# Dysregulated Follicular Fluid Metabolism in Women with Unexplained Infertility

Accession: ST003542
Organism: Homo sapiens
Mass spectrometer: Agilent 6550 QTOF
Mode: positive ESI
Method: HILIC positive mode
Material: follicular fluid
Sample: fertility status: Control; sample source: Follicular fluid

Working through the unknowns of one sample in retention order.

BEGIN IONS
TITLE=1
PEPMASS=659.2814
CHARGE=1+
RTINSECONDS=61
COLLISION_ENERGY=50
147.115 100
195.062 74 C8H12NaO4+
291.111 54
439.198 46
383.135 41
235.049 39
347.174 33
174.089 31
337.021 27
102.090 26
123.116 20 C9H15+
495.260 19
393.080 17 C13H24NaO8P2+
327.075 15
119.084 15 C9H11+
440.200 14
202.104 13
227.197 13
525.177 12 C25H35O8P2+ (C8H15Na lost)
348.176 10
397.209 10
292.114 10
END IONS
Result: Best ion formula, uncertain: C33H50NaO8P2+. This ion alone may not settle the call.

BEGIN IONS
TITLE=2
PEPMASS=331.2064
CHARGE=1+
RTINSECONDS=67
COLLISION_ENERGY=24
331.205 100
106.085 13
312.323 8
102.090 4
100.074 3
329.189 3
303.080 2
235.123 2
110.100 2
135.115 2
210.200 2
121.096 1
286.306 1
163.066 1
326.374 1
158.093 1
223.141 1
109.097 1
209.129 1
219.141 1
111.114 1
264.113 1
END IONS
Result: By mass alone: 135.115 C10H15+, 106.085 C4H12NO2+. Formula: undetermined. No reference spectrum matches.

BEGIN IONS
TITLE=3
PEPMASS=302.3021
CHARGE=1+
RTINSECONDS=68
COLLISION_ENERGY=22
302.302 100 precursor
102.090 29
106.085 15
123.115 11 C9H15+ (C9H25NO2 lost)
284.291 10 C18H38NO+ (H2O lost)
216.120 5
160.130 4
133.064 4
258.275 2 C16H36NO+ (C2H4O lost)
115.037 2
159.064 2
285.295 2
226.213 2
105.068 2
176.090 1
296.329 1
212.236 1 C14H30N+ (C4H10O2 lost)
103.074 1 C5H11O2+ (C13H29N lost)
128.106 1
223.975 1
170.093 1
282.278 1
END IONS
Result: The ion is C18H40NO2+. A better scan would help confirm this.

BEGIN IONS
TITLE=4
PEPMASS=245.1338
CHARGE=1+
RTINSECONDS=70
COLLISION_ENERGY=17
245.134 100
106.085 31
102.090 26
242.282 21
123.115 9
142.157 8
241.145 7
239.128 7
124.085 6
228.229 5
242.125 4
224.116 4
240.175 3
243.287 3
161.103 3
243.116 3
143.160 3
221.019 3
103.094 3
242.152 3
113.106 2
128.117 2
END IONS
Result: Best ion formula, uncertain: C8H17N6O3+. This ion alone may not settle the call.

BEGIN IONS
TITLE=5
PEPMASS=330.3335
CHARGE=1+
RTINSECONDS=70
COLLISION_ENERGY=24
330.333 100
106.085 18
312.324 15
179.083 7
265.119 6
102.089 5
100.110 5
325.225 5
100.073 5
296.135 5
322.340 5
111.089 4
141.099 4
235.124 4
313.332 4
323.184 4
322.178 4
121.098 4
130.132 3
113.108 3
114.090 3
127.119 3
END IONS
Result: Best ion formula, uncertain: C20H44NO2+.

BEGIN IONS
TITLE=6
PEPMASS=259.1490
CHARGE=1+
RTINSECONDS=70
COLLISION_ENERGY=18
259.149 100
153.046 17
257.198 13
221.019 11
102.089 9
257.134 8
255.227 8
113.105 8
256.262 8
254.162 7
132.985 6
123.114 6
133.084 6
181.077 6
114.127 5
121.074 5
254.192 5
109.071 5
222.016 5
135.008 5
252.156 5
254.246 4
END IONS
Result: Formula: undetermined. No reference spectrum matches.

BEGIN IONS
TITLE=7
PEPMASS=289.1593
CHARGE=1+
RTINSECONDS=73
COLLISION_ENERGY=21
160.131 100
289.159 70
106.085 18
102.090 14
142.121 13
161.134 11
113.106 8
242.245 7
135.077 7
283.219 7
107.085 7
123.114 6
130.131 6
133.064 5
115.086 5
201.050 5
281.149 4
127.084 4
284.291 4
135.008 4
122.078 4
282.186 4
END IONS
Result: By mass alone: 107.085 C8H11+, 106.085 C4H12NO2+. Formula: undetermined. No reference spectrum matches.

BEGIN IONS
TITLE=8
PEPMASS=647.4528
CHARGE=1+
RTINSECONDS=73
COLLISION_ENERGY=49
147.115 100 C11H15+
291.111 63 C16H20O3P+
235.049 43 C12H12O3P+
347.171 35
154.121 29
102.089 18
148.119 17
441.287 17
292.113 16
195.061 14
645.366 14
132.985 13
221.019 13
329.046 13
189.161 12
647.454 12 precursor
133.100 11 C10H13+
348.176 10
632.384 9
161.130 9
238.107 9
133.084 9
END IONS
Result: Best ion formula, uncertain: C42H64O3P+. This spectrum alone may not be enough to confirm it.
Possible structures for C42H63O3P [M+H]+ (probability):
Irgafos 168, CC(C)(C)c1ccc(OP(Oc2ccc(C(C)(C)C)cc2C(C)(C)C)Oc2ccc(C(C)(C)C)cc2C(C)(C)C)c(C(C)(C)C)c1, p=22%
tris(3,5-ditert-butylphenyl) phosphite, CC(C)(C)c1cc(OP(Oc2cc(C(C)(C)C)cc(C(C)(C)C)c2)Oc2cc(C(C)(C)C)cc(C(C)(C)C)c2)cc(C(C)(C)C)c1, p=7%
something else, p=71%

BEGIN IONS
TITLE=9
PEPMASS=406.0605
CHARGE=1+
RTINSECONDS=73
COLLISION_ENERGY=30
119.084 100 C9H11+
120.088 8
107.084 1
133.062 1
135.079 1
END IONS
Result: Likely Pantoprazole, COc1ccnc(CS(=O)c2nc3cc(OC(F)F)ccc3[nH]2)c1OC (C16H15F2N3O4S, [M+Na]+). Likely class: Benzimidazoles. This ion alone may not settle the call.

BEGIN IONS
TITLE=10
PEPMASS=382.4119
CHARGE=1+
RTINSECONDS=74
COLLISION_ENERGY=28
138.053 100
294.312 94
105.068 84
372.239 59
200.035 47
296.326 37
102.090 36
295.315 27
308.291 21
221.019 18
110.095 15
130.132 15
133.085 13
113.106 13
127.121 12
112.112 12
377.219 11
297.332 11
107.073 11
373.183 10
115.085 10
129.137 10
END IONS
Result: By mass alone: 129.137 C7H17N2+, 127.121 C7H15N2+, 115.085 C5H11N2O+, 113.106 C6H13N2+, 112.112 C7H14N+, 110.095 C7H12N+, 105.068 C8H9+. Formula: undetermined. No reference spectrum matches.

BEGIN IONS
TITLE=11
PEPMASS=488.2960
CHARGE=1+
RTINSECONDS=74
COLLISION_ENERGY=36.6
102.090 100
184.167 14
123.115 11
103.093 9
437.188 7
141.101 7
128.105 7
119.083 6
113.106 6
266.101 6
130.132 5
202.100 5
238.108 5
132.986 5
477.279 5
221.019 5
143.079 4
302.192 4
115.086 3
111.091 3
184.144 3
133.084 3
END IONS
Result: By mass alone: 130.132 C6H16N3+, 123.115 C9H15+, 113.106 C6H13N2+. Formula: undetermined. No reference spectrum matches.

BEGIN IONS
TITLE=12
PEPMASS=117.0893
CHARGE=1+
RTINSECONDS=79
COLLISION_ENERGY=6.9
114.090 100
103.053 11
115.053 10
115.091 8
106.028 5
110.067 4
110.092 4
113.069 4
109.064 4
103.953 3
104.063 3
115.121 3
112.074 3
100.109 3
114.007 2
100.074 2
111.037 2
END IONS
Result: Formula: undetermined. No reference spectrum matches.

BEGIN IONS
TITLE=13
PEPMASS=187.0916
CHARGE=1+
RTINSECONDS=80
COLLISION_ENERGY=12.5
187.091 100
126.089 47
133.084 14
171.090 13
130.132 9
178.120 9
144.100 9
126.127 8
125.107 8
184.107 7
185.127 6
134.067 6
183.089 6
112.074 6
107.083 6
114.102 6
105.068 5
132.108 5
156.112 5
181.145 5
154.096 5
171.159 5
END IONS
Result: Formula: undetermined. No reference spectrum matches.

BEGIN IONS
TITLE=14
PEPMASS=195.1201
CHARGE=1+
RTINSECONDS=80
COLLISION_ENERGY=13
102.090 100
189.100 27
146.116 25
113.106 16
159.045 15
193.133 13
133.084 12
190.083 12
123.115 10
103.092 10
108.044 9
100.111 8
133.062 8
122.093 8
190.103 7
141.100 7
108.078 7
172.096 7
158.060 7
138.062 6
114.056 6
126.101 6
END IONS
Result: By mass alone: 126.101 C6H12N3+, 113.106 C6H13N2+, 100.111 C6H14N+. Formula: undetermined. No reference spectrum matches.

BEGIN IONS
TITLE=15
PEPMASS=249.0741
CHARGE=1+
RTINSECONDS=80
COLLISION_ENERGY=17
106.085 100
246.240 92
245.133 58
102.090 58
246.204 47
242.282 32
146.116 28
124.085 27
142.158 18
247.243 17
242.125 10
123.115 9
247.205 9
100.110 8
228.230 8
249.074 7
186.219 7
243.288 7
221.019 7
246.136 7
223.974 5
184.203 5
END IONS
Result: By mass alone: 124.085 C6H10N3+, 106.085 C4H12NO2+. Formula: undetermined. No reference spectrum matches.

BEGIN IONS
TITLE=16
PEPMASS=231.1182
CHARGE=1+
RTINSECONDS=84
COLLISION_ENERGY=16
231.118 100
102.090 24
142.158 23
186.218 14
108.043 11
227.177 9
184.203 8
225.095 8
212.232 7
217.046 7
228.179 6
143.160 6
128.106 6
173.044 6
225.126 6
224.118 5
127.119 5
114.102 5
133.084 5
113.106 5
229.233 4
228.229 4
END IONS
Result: Formula: undetermined. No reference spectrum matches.

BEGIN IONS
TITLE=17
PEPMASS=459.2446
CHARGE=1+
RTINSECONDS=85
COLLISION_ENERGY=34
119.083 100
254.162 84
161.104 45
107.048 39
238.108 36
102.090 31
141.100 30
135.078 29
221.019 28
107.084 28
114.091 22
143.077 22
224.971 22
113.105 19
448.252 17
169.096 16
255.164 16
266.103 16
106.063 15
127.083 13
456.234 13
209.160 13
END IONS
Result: By mass alone: 113.105 C6H13N2+, 107.084 C8H11+. Formula: undetermined. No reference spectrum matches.

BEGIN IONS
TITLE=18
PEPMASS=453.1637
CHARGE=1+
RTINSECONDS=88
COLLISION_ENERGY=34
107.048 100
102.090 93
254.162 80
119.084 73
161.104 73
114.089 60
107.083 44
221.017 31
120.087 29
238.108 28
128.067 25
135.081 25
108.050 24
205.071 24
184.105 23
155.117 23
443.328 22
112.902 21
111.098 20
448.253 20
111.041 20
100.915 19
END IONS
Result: Best ion formula, uncertain: C24H30KO6+. This ion alone may not settle the call. Some main peaks are unassigned, so the spectrum may be mixed.

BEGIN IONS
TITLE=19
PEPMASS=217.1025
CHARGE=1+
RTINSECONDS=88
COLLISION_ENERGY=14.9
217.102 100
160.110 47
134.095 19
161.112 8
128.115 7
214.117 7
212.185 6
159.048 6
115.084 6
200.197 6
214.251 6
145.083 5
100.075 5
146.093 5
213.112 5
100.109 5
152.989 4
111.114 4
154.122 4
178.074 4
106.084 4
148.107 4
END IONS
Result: Formula: undetermined. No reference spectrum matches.

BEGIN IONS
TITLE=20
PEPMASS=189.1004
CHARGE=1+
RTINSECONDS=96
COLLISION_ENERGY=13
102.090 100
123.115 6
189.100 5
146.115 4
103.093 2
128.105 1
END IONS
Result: Best ion formula, uncertain: C11H13N2O+.

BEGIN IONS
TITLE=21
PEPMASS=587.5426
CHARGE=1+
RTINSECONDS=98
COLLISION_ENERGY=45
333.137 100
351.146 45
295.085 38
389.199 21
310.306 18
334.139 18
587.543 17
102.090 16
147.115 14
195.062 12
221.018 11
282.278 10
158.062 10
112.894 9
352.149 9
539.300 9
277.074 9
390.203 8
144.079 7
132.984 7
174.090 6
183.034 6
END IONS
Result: The ion is C36H72N2NaO2+. This ion alone may not settle the call. Some main peaks are unassigned, so the spectrum may be mixed.

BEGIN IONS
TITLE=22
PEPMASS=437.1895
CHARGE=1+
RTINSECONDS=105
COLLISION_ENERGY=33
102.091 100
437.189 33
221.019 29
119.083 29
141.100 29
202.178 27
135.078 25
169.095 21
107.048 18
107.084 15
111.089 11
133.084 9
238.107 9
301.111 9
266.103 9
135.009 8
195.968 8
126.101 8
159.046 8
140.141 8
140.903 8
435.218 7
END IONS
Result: The ion is C24H30NaO6+. This ion alone may not settle the call. Some main peaks are unassigned, so the spectrum may be mixed.
